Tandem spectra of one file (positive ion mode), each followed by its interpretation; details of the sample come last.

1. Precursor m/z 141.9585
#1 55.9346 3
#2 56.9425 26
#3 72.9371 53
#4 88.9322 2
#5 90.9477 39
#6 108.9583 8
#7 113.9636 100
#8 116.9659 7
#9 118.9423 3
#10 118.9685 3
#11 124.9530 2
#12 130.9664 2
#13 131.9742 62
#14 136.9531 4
Likely inorganic or metal-containing ion. It comes off at 366 s.

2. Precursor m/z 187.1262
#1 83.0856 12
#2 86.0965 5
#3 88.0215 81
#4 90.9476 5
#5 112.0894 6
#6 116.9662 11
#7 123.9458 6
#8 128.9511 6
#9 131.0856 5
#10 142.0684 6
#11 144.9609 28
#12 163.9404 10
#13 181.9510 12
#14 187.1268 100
[M+H]+ of C9H18N2S, probably 3-cyclohexyl-1,1-dimethylthiourea, CN(C)C(=S)NC1CCCCC1. A better scan would help confirm this. It comes off at 367 s.
Possible structures for C9H18N2S [M+H]+ (probability): 0.71 3-cyclohexyl-1,1-dimethylthiourea, CN(C)C(=S)NC1CCCCC1; 0.29 something else
Peaks: 187.1268: precursor; 142.0684: C7H12NS+ loss of C2H7N; 88.0215: C3H6NS+ loss of C6H13N; 86.0965: C5H12N+ loss of C4H7NS; 83.0856: C6H11+ loss of C3H8N2S

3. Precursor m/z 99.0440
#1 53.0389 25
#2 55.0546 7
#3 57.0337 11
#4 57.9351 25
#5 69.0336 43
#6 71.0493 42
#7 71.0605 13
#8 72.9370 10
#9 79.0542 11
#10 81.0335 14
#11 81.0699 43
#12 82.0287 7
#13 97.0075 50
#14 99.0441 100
The ion is C5H7O2+. It comes off at 369 s.

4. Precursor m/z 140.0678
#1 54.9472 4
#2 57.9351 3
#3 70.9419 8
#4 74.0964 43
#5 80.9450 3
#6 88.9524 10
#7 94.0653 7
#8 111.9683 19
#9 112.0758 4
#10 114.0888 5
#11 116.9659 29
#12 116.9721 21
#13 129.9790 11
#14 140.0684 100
Likely inorganic or metal-containing ion. A better scan would help confirm this. It comes off at 369 s.

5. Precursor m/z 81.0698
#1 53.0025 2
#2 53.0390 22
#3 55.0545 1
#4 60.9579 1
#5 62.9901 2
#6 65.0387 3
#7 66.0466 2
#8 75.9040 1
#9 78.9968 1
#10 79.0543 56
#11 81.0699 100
The ion is C6H9+. It comes off at 370 s.

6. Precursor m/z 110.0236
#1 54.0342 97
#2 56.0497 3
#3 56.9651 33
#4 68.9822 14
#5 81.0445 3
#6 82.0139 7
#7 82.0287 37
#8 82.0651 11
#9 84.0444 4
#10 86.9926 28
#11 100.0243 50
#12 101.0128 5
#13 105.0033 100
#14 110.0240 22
Precursor loses CO to 82.0287. Small ions: 82.0287 C4H4NO+, 54.0342 C3H4N+. It comes off at 371 s.

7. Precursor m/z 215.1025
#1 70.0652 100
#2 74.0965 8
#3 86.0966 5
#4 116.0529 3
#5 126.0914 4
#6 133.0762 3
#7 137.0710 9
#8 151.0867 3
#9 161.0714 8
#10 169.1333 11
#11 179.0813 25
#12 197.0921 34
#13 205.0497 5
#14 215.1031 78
C9H15N2O4+; most likely C9H14N2O4 as [M+H]+. No structure assigned. A better scan would help confirm this. It comes off at 371 s.
Possible structures for C9H14N2O4 [M+H]+ (probability): 0.19 1-(5-methylpyrazin-2-yl)butane-1,2,3,4-tetrol, Cc1cnc(C(O)C(O)C(O)CO)cn1; 0.13 1-(6-methylpyrazin-2-yl)butane-1,2,3,4-tetrol, Cc1cncc(C(O)C(O)C(O)CO)n1; 0.03 1-(5-methylpyridazin-4-yl)butane-1,2,3,4-tetrol, Cc1cnncc1C(O)C(O)C(O)CO; 0.65 something else
Peaks: 215.1031: precursor; 197.0921: C9H13N2O3+ loss of H2O; 179.0813: C9H11N2O2+ loss of 2 H2O; 161.0714: C9H9N2O+ loss of 3 H2O; 137.0710: C7H9N2O+ loss of C2H6O3; 126.0914: C7H12NO+ loss of C2H3NO3; 86.0966: C5H12N+ loss of C4H3NO4; 74.0965: C4H12N+ loss of C5H3NO4; 70.0652: C4H8N+ loss of C5H7NO4

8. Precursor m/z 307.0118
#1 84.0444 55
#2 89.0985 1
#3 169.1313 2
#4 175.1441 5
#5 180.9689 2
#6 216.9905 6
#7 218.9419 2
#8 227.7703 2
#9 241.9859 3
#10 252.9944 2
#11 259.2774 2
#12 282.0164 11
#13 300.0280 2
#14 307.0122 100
Candidate ion formulas, none certain: C13H8ClN2O5+ (score 0.09, explains 45%). Small ions: 84.0444 C4H6NO+. It comes off at 371 s.

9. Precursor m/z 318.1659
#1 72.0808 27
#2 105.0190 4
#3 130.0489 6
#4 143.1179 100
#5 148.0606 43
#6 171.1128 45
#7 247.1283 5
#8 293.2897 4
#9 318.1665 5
Tentatively Ala-Val-Glu, CC(N)C(=O)NC(C(=O)NC(CCC(=O)O)C(=O)O)C(C)C or a related isomer (C13H23N3O6, [M+H]+). Likely class: Polypeptides. It comes off at 372 s.
Possible structures for C13H23N3O6 [M+H]+ (probability): 0.47 Ala-Val-Glu, CC(N)C(=O)NC(C(=O)NC(CCC(=O)O)C(=O)O)C(C)C; 0.53 something else
Peaks: 318.1665: precursor; 247.1283: C10H19N2O5+ loss of C3H5NO; 171.1128: C8H15N2O2+ loss of C5H9NO4; 148.0606: C5H10NO4+ loss of C8H14N2O2; 143.1179: C7H15N2O+ loss of C6H9NO5; 130.0489: C5H8NO3+ loss of C8H16N2O3; 72.0808: C4H10N+

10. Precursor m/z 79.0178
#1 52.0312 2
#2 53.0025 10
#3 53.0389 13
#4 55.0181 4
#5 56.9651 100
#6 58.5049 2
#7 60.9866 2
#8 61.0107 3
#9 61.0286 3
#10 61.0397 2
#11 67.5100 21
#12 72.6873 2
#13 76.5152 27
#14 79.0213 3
The ion is C5H3O+. Possibly formed in the source. Some main peaks are unassigned, so the spectrum may be mixed. It comes off at 372 s.

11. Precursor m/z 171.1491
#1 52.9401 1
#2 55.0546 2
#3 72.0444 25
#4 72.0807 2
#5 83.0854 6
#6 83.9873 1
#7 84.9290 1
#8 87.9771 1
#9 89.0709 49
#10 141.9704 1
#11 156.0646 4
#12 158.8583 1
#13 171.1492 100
C9H19N2O+; most likely C9H18N2O as [M+H]+. No structure assigned. It comes off at 373 s.
Possible structures for C9H18N2O [M+H]+ (probability): 0.28 3-Cyclohexyl-1,1-dimethylurea, CN(C)C(=O)NC1CCCCC1; 0.72 something else
Peaks: 171.1492: precursor; 89.0709: C3H9N2O+ loss of C6H10; 83.0854: C6H11+ loss of C3H8N2O; 72.0444: C3H6NO+ loss of C6H13N

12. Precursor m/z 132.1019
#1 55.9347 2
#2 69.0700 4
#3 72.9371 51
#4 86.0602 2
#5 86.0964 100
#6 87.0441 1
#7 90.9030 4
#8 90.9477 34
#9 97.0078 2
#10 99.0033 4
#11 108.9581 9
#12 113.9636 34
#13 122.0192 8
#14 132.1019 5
Tentatively Leucine, CC(C)CC(N)C(=O)O or a related isomer (C6H13NO2, [M+H]+). It comes off at 373 s.

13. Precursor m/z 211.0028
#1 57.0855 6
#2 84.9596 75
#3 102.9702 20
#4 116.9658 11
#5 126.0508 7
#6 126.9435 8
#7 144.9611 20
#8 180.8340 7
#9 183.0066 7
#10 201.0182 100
Likely inorganic or metal-containing ion. It comes off at 373 s.

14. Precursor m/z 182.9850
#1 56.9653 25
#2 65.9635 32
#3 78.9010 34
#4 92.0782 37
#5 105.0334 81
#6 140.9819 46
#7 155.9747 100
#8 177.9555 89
Likely inorganic or metal-containing ion. It comes off at 374 s.

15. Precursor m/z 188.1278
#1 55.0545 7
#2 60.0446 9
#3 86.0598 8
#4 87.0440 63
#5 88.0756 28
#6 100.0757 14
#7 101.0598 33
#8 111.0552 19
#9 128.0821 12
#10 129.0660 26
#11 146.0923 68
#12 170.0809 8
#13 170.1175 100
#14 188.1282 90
C9H18NO3+; most likely C9H17NO3 as [M+H]+. No structure assigned. It comes off at 374 s.
Peaks: 188.1282: precursor; 170.1175: C9H16NO2+ loss of H2O; 101.0598: C5H9O2+ loss of C4H9NO; 100.0757: C5H10NO+ loss of C4H8O2; 88.0756: C4H10NO+ loss of C5H8O2; 87.0440: C4H7O2+ loss of C5H11NO; 86.0598: C4H8NO+ loss of C5H10O2; 60.0446: C2H6NO+ loss of C7H12O2; 55.0545: C4H7+ loss of C5H11NO3

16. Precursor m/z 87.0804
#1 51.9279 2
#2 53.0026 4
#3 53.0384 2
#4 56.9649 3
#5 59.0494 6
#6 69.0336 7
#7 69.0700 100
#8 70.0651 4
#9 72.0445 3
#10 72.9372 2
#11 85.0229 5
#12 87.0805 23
C5H11O+; most likely C5H10O as [M+H]+. No structure assigned. It comes off at 375 s.
Possible structures for C5H10O [M+H]+ (probability): 0.26 Pentanal, CCCCC=O; 0.06 Cyclopentanol, OC1CCCC1; 0.05 1-Penten-3-ol, C=CC(O)CC; 0.05 Tetrahydropyran, C1CCOCC1; 0.58 something else
Peaks: 87.0805: precursor; 69.0700: C5H9+ loss of H2O; 59.0494: C3H7O+ loss of C2H4

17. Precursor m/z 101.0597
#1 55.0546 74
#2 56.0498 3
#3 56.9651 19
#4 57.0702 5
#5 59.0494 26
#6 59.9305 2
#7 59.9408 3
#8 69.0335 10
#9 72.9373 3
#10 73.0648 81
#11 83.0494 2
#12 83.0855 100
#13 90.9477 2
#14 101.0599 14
C5H9O2+; most likely C5H8O2 as [M+H]+. No structure assigned. It comes off at 375 s.
Possible structures for C5H8O2 [M+H]+ (probability): 0.13 Methyl methacrylate, C=C(C)C(=O)OC; 0.05 Tiglic acid, CC=C(C)C(=O)O; 0.82 something else
Peaks: 101.0599: precursor; 73.0648: C4H9O+ loss of CO; 69.0335: C4H5O+ loss of CH4O; 59.0494: C3H7O+ loss of C2H2O; 57.0702: C4H9+ loss of CO2; 55.0546: C4H7+ loss of CH2O2

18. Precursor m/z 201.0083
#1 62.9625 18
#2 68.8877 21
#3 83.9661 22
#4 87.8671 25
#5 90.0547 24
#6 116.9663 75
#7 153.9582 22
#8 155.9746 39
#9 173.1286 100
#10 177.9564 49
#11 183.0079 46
Likely inorganic or metal-containing ion. A better scan would help confirm this. It comes off at 376 s.

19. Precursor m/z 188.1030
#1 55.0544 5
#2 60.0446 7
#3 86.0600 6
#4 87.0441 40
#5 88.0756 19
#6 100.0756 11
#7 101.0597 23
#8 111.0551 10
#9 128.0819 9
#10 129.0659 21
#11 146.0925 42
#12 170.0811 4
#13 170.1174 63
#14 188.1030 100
C7H14N3O3+; most likely C7H13N3O3 as [M+H]+. No structure assigned. It comes off at 378 s.
Possible structures for C7H13N3O3 [M+H]+ (probability): 0.07 CC(=O)NC(=N)NCCCC(=O)O (in silico); 0.04 CC(=O)OC(=O)CCCN=C(N)N (in silico); 0.89 something else
Peaks: 188.1030: precursor; 146.0925: C5H12N3O2+ loss of C2H2O; 129.0659: C5H9N2O2+ loss of C2H5NO; 128.0819: C5H10N3O+ loss of C2H4O2; 111.0551: C5H7N2O+ loss of C2H7NO2; 101.0597: C5H9O2+ loss of C2H5N3O; 100.0756: C5H10NO+ loss of C2H4N2O2; 88.0756: C4H10NO+ loss of C3H4N2O2; 87.0441: C4H7O2+ loss of C3H7N3O; 86.0600: C4H8NO+ loss of C3H6N2O2; 60.0446: C2H6NO+ loss of C5H8N2O2; 55.0544: C4H7+ loss of C3H7N3O3

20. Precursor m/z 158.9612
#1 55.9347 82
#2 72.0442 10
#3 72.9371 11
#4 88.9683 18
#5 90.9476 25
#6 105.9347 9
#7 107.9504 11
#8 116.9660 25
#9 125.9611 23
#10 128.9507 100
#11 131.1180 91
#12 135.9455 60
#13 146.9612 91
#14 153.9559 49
Likely inorganic or metal-containing ion. It comes off at 381 s.

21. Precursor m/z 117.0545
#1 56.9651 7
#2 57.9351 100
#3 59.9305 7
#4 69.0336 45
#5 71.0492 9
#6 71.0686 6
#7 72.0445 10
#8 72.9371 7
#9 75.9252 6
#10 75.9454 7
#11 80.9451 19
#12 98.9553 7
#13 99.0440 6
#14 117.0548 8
C5H9O3+; most likely C5H8O3 as [M+H]+. No structure assigned. It comes off at 381 s.

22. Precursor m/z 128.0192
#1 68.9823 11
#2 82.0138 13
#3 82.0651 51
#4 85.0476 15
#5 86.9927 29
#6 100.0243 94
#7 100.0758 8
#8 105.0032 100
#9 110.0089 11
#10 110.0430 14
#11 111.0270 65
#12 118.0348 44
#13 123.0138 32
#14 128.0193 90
Reads as magnesium adduct ion (MgC3H6NO3+). It comes off at 382 s.

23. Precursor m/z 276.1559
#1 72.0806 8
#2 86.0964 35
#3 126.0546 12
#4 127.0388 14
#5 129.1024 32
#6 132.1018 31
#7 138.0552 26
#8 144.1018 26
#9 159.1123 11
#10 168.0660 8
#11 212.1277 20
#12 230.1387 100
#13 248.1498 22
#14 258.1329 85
Tentative composition C11H22N3O5+. It comes off at 383 s.

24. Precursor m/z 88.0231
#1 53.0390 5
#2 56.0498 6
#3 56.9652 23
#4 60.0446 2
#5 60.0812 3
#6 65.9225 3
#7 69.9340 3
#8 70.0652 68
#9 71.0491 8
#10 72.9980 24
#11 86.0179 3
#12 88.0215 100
Small ions: 56.0498 C3H6N+. It comes off at 384 s.

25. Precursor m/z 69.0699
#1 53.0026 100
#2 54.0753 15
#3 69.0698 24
Tentative composition C5H9+. A better scan would help confirm this. It comes off at 385 s.

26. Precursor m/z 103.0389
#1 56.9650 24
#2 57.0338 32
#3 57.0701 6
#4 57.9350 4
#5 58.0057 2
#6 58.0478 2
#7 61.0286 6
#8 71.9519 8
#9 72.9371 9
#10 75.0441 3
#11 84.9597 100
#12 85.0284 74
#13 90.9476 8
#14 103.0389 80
C4H7O3+; most likely C4H6O3 as [M+H]+. No structure assigned. It comes off at 386 s.

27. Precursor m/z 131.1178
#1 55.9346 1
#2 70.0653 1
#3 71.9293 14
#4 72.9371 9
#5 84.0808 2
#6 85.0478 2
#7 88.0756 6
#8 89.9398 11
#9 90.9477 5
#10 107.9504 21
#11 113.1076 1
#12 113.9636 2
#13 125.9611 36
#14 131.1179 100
The ion is C6H15N2O+. It comes off at 387 s.

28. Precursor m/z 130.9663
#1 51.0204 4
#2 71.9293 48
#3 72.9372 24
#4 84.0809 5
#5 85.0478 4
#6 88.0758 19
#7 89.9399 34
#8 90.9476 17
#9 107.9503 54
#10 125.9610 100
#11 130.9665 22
Likely inorganic or metal-containing ion. It comes off at 392 s.

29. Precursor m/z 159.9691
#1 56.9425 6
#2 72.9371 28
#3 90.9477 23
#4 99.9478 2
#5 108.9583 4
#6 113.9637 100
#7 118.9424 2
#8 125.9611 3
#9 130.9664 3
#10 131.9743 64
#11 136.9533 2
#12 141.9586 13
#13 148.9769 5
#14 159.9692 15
Likely inorganic or metal-containing ion. It comes off at 393 s.

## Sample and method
Species: Homo sapiens
Extract: wet
Material: stool
Treatment: vegan diet
Method: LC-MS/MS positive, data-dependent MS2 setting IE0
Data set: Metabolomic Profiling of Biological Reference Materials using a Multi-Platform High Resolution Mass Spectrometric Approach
